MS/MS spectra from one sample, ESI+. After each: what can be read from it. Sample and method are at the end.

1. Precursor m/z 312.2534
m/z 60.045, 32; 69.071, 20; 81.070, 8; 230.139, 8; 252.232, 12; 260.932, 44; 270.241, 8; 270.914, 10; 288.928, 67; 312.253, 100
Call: The ion is C18H34NO3+. This scan alone may not settle the call. RT 6.5 min.

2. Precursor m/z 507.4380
m/z 57.071, 6 [C4H9+]; 71.903, 6; 81.070, 4 [C6H9+]; 95.086, 4 [C7H11+]; 119.086, 3 [C9H11+]; 188.208, 3; 434.279, 3; 507.438, 100 [C30H60NaO4+ precursor]
Call: Best ion formula, uncertain: C30H60NaO4+. Confidence 0.71. RT 9.4 min.

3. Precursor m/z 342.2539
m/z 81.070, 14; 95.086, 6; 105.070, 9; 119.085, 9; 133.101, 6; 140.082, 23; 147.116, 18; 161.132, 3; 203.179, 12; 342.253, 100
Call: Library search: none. Candidate ion formulas, none certain: C21H32N3O+, score 0.39. Fragments with one fitting formula: 161.132 C12H17+, 147.116 C11H15+, 140.082 C6H10N3O+, 133.101 C10H13+, 119.085 C9H11+, 105.070 C8H9+, 95.086 C7H11+, 81.070 C6H9+. RT 5.2 min.

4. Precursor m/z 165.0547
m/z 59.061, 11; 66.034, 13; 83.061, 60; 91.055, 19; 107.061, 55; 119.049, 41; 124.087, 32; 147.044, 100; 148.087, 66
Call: The ion is C9H9O3+. Some main peaks are unassigned, so the spectrum may be mixed. RT 8.4 min.

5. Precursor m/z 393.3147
m/z 57.071, 10 [C4H9+]; 67.055, 7 [C5H7+]; 69.070, 37 [C5H9+]; 81.070, 10 [C6H9+]; 83.086, 9 [C6H11+]; 95.086, 8 [C7H11+]; 173.096, 18 [C12H13O+]; 253.158, 9; 268.181, 40; 393.314, 100 [C28H41O+ precursor]
Call: The ion is C28H41O+. Confidence 0.91. RT 9.7 min.
Ranked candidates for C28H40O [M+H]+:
- CC(C)C(C)C=CC(C)C1CC=C2C3=C(CCC21C)C1(C)CCC(=O)C=C1CC3 (in silico) (10%)
- other (90%)

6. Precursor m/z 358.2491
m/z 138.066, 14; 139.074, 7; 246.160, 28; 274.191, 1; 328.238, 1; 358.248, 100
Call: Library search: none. Candidate ion formulas, none certain: C21H32N3O2+, score 0.82. If right, neutral C21H31N3O2, [M+H]+. If C21H32N3O2+: fragments: 328.238 C20H30N3O+, 246.160 C14H20N3O+, 138.066 C6H8N3O+. RT 4.3 min.

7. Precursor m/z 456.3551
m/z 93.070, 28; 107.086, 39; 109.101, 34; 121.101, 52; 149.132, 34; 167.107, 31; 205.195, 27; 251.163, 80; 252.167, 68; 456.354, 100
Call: Best ion formula, uncertain: C30H47O3+. What was isolated is the M+1 isotope of that ion. Confidence 0.81. RT 7.1 min.

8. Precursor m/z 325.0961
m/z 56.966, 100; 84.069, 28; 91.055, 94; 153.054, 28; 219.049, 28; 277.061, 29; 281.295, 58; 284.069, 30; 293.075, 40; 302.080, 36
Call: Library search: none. No formula scored well. Fragments with one fitting formula: 91.055 C7H7+. Often a marker: 91.055 (benzyl or tropylium); isomers are possible. RT 6.4 min.

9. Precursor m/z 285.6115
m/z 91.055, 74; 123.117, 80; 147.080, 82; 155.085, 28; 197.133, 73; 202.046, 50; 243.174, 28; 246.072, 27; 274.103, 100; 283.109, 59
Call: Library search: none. No formula scored well. RT 7.9 min.

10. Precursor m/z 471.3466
m/z 93.070, 35 [C7H9+]; 107.085, 48 [C8H11+]; 109.102, 35 [C8H13+]; 121.101, 60 [C9H13+]; 203.180, 54 [C15H23+]; 233.080, 53 [C13H13O4+]; 233.116, 43; 251.091, 100; 251.127, 95 [C14H19O4+]; 251.163, 94 [C15H23O3+]
Call: The ion is C30H47O4+. Confidence 0.97. RT 8.4 min.
Ranked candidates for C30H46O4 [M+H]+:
- CC(C)CC1C2=C(OC3C4C(CCC5(C)OC5CCC13C)C4(C)C)C(C)(C)C(=O)C(C)(C)C2=O (18%)
- CC1=CCC2C(CC2(C)C)C2(CCC1O)CC(CC(C)C)C1=C(O2)C(C)(C)C(=O)C(C)(C)C1=O (5%)
- other (77%)

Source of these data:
Acquired on: Q Exactive Plus
Method: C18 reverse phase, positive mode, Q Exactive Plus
Material: backyard soil
State: CA
Extract: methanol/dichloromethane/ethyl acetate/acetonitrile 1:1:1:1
Setting: city: Ladera Ranch
Dataset: Universtiy of Oklahoma USA soils 2019
Repository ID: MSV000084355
